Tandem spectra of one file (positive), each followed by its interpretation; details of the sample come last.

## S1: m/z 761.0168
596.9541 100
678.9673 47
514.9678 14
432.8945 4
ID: Reads as salt cluster ion (C18H27O18Na10+). This scan alone may not settle the call. RT 154 s.

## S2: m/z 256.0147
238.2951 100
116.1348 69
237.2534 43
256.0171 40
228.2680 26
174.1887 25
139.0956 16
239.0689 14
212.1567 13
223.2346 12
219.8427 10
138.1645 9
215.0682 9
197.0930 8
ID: Ion formula probably C9H8Cl2N5+. Much of the strong signal is not assigned to this ion. RT 193 s.

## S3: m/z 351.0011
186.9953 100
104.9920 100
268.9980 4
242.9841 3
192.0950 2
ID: Reads as salt cluster ion (C8H12O8Na5+). RT 160 s.

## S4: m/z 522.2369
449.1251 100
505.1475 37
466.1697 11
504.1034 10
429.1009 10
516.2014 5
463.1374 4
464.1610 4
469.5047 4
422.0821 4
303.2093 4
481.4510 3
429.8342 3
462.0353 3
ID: Ion formula probably C32H32N3O4+. This scan alone may not settle the call. Much of the strong signal is not assigned to this ion. RT 300 s.

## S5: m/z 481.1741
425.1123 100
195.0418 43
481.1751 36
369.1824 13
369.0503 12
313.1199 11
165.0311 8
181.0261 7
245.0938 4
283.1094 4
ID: Neutral losses: C4H8 to 425.1123. Candidate ion formulas, none certain: C20H35O9P2+, score 0.39. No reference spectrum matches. RT 302 s.

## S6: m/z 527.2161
227.0681 100 C7H16O6P+
401.2088 87 C20H34O6P+
127.0154 73 C2H8O4P+
245.0938 59 C11H18O4P+
241.0625 26 C11H14O4P+
189.0311 25 C7H10O4P+
197.0575 18 C6H14O5P+
179.0468 13 C6H12O4P+
101.0595 5 C5H9O2+
471.1290 4
301.1562 4
527.2166 3 precursor
345.1460 2
ID: C22H41O10P2+; most likely C22H40O10P2 as [M+H]+. No structure assigned. RT 268 s.
Candidates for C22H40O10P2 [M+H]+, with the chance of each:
- COP(=O)(OC)OCC(CO)(CO)COP(=O)(OC)Oc1ccc(C(C)(C)C)cc1C(C)(C)C (in silico) 14%
- not listed 86%

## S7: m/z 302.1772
158.0837 100 C5H9FN5+
145.1012 27 C11H13+
302.1773 25 precursor
138.0775 7 C5H8N5+
ID: C16H21FN5+; most likely C16H20FN5 as [M+H]+. No structure assigned. RT 257 s.
Candidates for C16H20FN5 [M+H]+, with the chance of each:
- Indaziflam, Cc1ccc2c(c1)C(Nc1nc(N)nc(C(C)F)n1)C(C)C2 31%
- not listed 69%

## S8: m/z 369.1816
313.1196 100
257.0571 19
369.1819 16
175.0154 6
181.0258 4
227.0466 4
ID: Ion formula probably C21H25N2O4+. This scan alone may not settle the call. RT 278 s.

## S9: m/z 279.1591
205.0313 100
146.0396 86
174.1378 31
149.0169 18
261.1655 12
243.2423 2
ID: Ion formula probably C16H23O4+. This scan alone may not settle the call. Much of the strong signal is not assigned to this ion. RT 191 s.

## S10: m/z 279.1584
149.0232 100 C8H5O3+
223.0751 10
137.0957 5 C9H13O+
251.0703 4
261.2194 3
109.1009 3
209.0970 2
151.1107 2
ID: Tentatively Dibutyl phthalate, CCCCOC(=O)c1ccccc1C(=O)OCCCC or a related isomer (C16H22O4, [M+H]+). Class: Benzene and substituted derivatives. RT 283 s.
Candidates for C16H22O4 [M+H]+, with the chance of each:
- Dibutyl phthalate, CCCCOC(=O)c1ccccc1C(=O)OCCCC 50%
- Diisobutyl phthalate, CC(C)COC(=O)c1ccccc1C(=O)OCC(C)C 7%
- MEHP, CCCCC(CC)COC(=O)c1ccccc1C(=O)O 5%
- not listed 38%

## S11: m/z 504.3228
375.1717 100 C21H28O4P+
431.2341 73 C25H36O4P+
487.2966 19 C29H44O4P+
217.0987 5 C10H18O3P+
319.1089 5 C17H20O4P+
447.1698 3
448.1733 3
ID: Ion formula probably C29H47NO4P+. RT 305 s.
Candidates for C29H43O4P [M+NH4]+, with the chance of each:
- CC(C)(C)c1cc2c(c(C(C)(C)C)c1)OP(=O)(O)Oc1c(cc(C(C)(C)C)cc1C(C)(C)C)C2 47%
- not listed 53%

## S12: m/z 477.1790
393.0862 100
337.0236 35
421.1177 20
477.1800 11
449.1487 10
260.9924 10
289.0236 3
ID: Neutral losses: C2H4 to 449.1487, C4H8 to 421.1177. Candidate ion formulas, none certain: C21H35O8P2+, score 0.42; C22H29N4O6S+, score 0.09. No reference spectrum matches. RT 279 s.

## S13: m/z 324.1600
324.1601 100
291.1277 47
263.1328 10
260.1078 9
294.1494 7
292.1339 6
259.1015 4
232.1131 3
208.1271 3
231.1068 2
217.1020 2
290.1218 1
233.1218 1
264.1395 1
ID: Neutral losses: CH2O to 294.1494. Candidate ion formulas, none certain: C17H23FNO4+, score 0.72. Assuming C17H23FNO4+: peaks explained: 294.1494 C16H21FNO3+, 260.1078 C15H15FNO2+, 232.1131 C14H15FNO+, 217.1020 C14H14FO+. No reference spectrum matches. RT 189 s.

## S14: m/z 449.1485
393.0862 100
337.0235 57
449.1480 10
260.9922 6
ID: Neutral losses: C4H8 to 393.0862. Candidate ion formulas, none certain: C19H31O8P2+, score 0.18. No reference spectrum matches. RT 172 s.

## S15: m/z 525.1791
469.1174 100 C21H27O8P2+
337.0236 41 C11H15O8P2+
413.0546 39 C17H19O8P2+
525.1805 31 precursor
239.0466 5 C11H12O4P+
147.1168 4 C11H15+
ID: Ion formula probably C25H35O8P2+. RT 312 s.
Candidates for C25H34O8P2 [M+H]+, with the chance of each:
- CC(C)(C)c1ccc(OP2(=O)OCC3(COP(=O)(Oc4ccccc4)OC3)CO2)c(C(C)(C)C)c1 (in silico) 13%
- not listed 87%

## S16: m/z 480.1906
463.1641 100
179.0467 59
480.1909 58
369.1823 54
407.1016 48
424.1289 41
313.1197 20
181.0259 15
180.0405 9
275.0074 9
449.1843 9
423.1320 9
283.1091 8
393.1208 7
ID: Neutral losses: NH3 to 463.1641, C4H8 to 424.1289. Formula: undetermined. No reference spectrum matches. RT 257 s.

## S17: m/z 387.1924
331.1303 100 C18H15N6O+
175.0154 12
387.1932 11 precursor
275.0679 9
231.0781 7
ID: Ion formula probably C22H23N6O+. This ion alone may not settle the call. RT 272 s.

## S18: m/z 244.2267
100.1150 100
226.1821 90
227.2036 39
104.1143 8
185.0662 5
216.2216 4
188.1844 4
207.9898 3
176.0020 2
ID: Ion formula probably C14H30NO2+. Much of the strong signal is not assigned to this ion. RT 245 s.

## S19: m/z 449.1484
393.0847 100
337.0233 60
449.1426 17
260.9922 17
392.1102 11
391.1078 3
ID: Candidate ion formulas, none certain: C20H25N4O6S+, score 0.19. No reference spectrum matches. RT 223 s.

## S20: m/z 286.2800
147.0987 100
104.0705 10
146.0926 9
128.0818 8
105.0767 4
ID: Formula: undetermined. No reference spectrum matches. RT 248 s.

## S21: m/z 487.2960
375.1719 100 C21H28O4P+
319.1092 19 C17H20O4P+
431.2346 15 C25H36O4P+
ID: Tentatively CC(C)(C)c1cc2c(c(C(C)(C)C)c1)OP(=O)(O)Oc1c(cc(C(C)(C)C)cc1C(C)(C)C)C2 (C29H43O4P, [M+H]+). Class: Organic phosphoric acids and derivatives. RT 307 s.
Candidates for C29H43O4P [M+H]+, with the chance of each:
- CC(C)(C)c1cc2c(c(C(C)(C)C)c1)OP(=O)(O)Oc1c(cc(C(C)(C)C)cc1C(C)(C)C)C2 54%
- CC(C)(C)c1ccc2c(C(C)(C)C)c1Cc1c(C(C)(C)C)ccc(c1C(C)(C)C)OP(=O)(O)O2 4%
- COP1(=O)Oc2c(cc(C(C)(C)C)cc2C(C)(C)C)-c2cc(C(C)(C)C)cc(C(C)(C)C)c2O1 4%
- CC(C)(C)c1cc2c(c(C(C)(C)C)c1)Cc1c(cc(C(C)(C)C)cc1C(C)(C)C)OP(=O)(O)O2 4%
- not listed 34%

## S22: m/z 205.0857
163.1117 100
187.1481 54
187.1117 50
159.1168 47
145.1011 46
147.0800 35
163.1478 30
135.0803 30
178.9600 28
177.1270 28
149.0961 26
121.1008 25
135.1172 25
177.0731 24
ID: Ion formula probably C12H13O3+. This scan alone may not settle the call. RT 202 s.

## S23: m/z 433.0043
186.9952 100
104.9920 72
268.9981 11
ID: Reads as salt cluster ion (C10H15O10Na6+). RT 155 s.

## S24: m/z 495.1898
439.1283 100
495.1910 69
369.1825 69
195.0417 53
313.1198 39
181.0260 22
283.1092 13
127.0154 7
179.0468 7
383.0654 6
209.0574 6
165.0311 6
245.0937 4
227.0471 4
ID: Neutral losses: C4H8 to 439.1283. Candidate ion formulas, none certain: C21H37O9P2+, score 0.78. Top candidate: [M+H]+ of C21H36O9P2. Assuming C21H37O9P2+: fragment formulas: 439.1283 C17H29O9P2+, 383.0654 C13H21O9P2+, 369.1825 C19H30O5P+, 313.1198 C15H22O5P+, 283.1092 C14H20O4P+, 245.0937 C11H18O4P+, 209.0574 C7H14O5P+, 195.0417 C6H12O5P+, 181.0260 C5H10O5P+, 179.0468 C6H12O4P+, 165.0311 C5H10O4P+, 127.0154 C2H8O4P+. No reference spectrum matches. RT 270 s.

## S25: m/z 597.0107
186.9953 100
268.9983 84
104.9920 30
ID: Reads as salt cluster ion (C14H21O14Na8+). RT 151 s.

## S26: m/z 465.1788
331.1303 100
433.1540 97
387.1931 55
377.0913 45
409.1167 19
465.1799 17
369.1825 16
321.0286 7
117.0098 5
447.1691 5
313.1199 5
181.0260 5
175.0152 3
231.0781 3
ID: Neutral losses: CH4O to 433.1540, C4H8 to 409.1167. Candidate ion formulas, none certain: C20H35O8P2+, score 0.58. Top candidate: [M+H]+ of C20H34O8P2. Assuming C20H35O8P2+: assigned ions: 447.1691 C20H33O7P2+, 433.1540 C19H31O7P2+, 409.1167 C16H27O8P2+, 377.0913 C15H23O7P2+, 369.1825 C19H30O5P+, 321.0286 C11H15O7P2+, 313.1199 C15H22O5P+, 181.0260 C5H10O5P+. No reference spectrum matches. RT 259 s.

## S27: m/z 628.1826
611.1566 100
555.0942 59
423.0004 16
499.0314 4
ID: Neutral losses: NH3 to 611.1566. Candidate ion formulas, none certain: C22H34N3O18+, score 0.46; C25H35NNaO16+, score 0.37; C34H30NO11+, score 0.08. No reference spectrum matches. RT 244 s.

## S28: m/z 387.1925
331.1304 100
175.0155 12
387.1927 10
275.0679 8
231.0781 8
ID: Neutral losses: C4H8 to 331.1304. Candidate ion formulas, none certain: C19H32O6P+, score 0.44. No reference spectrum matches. RT 239 s.

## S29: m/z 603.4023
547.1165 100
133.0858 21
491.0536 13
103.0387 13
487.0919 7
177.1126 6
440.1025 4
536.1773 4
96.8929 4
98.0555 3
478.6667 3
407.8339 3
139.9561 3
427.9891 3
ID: Fragments with one fitting formula: 133.0858 C6H13O3+, 103.0387 C4H7O3+. Commonly read as 133.0858 (polyethylene glycol unit), though other structures fit. Formula: undetermined. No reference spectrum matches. RT 305 s.

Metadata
Species: Homo sapiens
Instrument: LTQ Velos ETD
Sample metadata: material: cerebrospinal fluid; method: LC-MS/MS lipidomics, positive mode; clinical group: reference population, no known metabolic disease
Title: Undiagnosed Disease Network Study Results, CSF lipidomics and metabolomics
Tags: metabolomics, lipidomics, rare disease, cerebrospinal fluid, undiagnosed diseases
